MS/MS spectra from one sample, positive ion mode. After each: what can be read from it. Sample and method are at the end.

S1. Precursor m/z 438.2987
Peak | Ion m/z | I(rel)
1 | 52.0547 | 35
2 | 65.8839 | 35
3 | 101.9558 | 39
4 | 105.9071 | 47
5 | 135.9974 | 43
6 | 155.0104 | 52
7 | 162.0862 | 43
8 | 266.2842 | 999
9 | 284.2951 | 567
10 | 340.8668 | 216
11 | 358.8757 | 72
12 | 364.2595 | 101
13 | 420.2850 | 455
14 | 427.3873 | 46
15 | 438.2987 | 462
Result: Formula candidates: C23H40N3O5+ (54% of fragment height). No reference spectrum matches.

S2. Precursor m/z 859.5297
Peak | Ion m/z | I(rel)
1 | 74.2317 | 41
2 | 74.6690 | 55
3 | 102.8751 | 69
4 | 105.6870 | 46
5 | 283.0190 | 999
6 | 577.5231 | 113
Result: Likely formula C43H81O13P ([M+Na]+, ion C43H81NaO13P+).
Peak assignments: 283.0190 C6H13NaO9P+

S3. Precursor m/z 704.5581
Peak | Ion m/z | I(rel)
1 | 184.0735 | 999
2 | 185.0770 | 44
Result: Probably PC O-31:1, C39H78NO7P, as [M+H]+.
Peak assignments: 184.0735 C5H15NO4P+

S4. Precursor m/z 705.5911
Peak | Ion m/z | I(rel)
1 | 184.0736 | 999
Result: Composition C39H82N2O6P+; not identified further.
Peak assignments: 184.0736 C5H15NO4P+

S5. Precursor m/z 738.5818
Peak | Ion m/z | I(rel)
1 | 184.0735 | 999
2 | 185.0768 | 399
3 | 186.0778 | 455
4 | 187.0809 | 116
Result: Best ion formula, uncertain: C43H81NO6P+. Another ion of the same compound would help confirm this.
Peak assignments: 184.0735 C5H15NO4P+

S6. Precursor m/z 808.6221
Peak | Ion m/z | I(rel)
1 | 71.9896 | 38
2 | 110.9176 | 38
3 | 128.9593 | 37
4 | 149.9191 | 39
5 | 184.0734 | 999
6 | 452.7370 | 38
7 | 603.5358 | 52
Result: Best ion formula, uncertain: C47H87NO7P+.
Peak assignments: 603.5358 C39H71O4+; 184.0734 C5H15NO4P+

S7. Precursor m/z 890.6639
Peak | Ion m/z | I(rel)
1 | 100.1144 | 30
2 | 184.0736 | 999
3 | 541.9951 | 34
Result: Likely formula C52H92NO8P ([M+H]+, ion C52H93NO8P+). Likely class: Glycerophospholipids.
Peak assignments: 184.0736 C5H15NO4P+

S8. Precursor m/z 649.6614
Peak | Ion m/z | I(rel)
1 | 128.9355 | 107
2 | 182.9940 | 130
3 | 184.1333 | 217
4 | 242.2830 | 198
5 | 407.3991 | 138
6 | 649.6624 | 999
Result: Best ion formula, uncertain: C42H85N2O2+.

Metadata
Sample origin: Homo sapiens
Mass spectrometer: Thermo Q Exactive Orbitrap
Strain: LNCaP AI
Extract: butanol-methanol (1:1)
Method: positive polarity, reversed-phase C18
Material: LNCaP AI cells
Run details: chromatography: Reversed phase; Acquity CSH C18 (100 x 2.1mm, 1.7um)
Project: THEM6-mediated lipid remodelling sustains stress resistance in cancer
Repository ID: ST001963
